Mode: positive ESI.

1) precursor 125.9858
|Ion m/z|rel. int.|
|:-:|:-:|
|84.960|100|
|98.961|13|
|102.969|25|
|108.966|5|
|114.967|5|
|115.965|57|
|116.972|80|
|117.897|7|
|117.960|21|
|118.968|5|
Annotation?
Reads as inorganic or metal-containing ion. Eluted at 10.0 min.

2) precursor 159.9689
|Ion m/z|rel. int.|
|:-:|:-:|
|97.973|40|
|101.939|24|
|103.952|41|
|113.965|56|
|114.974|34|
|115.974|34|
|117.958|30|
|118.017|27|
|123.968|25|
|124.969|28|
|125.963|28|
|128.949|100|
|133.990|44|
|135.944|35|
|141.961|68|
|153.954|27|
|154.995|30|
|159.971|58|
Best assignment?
Reads as inorganic or metal-containing ion. A better scan would help confirm this. Eluted at 10.0 min.

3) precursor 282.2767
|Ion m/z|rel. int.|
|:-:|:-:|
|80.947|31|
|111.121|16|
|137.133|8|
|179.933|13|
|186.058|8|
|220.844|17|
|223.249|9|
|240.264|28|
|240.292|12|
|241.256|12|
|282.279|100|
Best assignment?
Ion formula probably C18H36NO+. A better scan would help confirm this. Eluted at 9.9 min.

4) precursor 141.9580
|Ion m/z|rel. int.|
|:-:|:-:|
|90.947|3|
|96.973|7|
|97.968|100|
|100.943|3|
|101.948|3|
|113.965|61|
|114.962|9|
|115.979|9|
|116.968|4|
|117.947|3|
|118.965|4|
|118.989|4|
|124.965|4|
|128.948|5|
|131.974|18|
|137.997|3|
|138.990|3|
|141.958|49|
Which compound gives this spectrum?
Reads as inorganic or metal-containing ion. Eluted at 10.0 min.

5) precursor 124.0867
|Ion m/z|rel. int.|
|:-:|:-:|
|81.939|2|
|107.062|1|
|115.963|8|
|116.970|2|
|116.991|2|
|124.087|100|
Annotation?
Ion formula C6H10N3+; adduct and structure open. A better scan would help confirm this. Eluted at 10.0 min.

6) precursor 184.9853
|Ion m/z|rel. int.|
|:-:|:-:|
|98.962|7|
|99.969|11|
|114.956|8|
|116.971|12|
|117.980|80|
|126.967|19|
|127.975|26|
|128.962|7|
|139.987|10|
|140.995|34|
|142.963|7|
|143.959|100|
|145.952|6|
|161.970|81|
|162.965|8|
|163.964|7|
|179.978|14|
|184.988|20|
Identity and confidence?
Reads as inorganic or metal-containing ion. Eluted at 10.0 min.

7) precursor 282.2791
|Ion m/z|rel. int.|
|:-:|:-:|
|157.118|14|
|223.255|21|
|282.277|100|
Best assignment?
Ion formula probably C18H36NO+. A better scan would help confirm this. Eluted at 9.9 min.

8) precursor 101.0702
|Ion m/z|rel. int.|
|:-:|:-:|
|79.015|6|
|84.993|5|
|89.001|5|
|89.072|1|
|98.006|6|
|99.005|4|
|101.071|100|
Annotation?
Ion formula probably C4H9N2O+. A better scan would help confirm this. Eluted at 10.0 min.

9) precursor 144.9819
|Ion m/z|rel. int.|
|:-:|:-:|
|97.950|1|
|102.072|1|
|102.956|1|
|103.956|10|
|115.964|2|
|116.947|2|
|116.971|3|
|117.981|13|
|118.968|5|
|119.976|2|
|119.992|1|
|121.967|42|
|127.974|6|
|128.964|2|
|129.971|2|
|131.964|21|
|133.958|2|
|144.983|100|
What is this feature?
Reads as inorganic or metal-containing ion. Eluted at 10.0 min.

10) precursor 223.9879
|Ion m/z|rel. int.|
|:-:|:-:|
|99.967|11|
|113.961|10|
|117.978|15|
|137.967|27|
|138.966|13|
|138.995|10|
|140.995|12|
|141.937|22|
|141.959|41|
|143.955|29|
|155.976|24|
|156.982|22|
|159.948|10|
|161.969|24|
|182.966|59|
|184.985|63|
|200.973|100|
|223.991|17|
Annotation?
Reads as inorganic or metal-containing ion. A better scan would help confirm this. Eluted at 10.0 min.

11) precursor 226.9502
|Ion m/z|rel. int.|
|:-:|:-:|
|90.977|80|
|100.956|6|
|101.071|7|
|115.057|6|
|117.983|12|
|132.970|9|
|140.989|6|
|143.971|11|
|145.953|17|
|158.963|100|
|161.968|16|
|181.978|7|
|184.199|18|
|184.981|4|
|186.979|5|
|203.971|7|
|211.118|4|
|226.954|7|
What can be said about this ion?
Reads as inorganic or metal-containing ion. Eluted at 10.0 min.

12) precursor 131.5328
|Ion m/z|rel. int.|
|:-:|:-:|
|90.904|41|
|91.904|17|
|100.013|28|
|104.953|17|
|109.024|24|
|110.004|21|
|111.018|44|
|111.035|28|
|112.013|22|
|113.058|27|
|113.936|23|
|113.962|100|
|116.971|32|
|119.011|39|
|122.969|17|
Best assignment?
Reads as inorganic or metal-containing ion. A better scan would help confirm this. Eluted at 10.0 min.

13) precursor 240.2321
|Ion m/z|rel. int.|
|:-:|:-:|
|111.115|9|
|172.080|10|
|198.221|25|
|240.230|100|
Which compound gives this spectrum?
Likely formula C15H29NO ([M+H]+, ion C15H30NO+). Eluted at 9.9 min.
Structure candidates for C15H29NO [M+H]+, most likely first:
- 0.09 1-(4,4-dimethyl-azacyclododec-1-yl)ethanone, CC(=O)N1CCCCCCCCC(C)(C)CC1
- 0.04 1-(6,6-dimethyl-azacyclododec-1-yl)ethanone, CC(=O)N1CCCCCCC(C)(C)CCCC1
- 0.03 1-(5,5-dimethyl-azacyclododec-1-yl)ethanone, CC(=O)N1CCCCCCCC(C)(C)CCC1
- 0.84 something else

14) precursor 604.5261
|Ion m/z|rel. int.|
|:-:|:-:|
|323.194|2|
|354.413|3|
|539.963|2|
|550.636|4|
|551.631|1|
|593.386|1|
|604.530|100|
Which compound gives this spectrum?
Ion formula C36H71NNaO4+; adduct and structure open. Another ion of the same compound would help confirm this. Eluted at 9.6 min.

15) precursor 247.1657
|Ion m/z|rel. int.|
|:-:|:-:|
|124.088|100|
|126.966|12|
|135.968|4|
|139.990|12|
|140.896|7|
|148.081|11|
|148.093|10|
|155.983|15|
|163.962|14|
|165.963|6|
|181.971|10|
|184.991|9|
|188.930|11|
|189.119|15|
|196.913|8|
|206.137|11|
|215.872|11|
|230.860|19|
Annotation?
Ion formula C12H19N6+; adduct and structure open. A better scan would help confirm this. Eluted at 10.0 min.

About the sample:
Mass spectrometer: maXis
Preparation in this study: Skin swab extracts analysed by LC-MS/MS on a maXis qTOF instrument.
This injection: run type: standard; material: Aveeno body product (lotion)
Title: skin swabs
Repository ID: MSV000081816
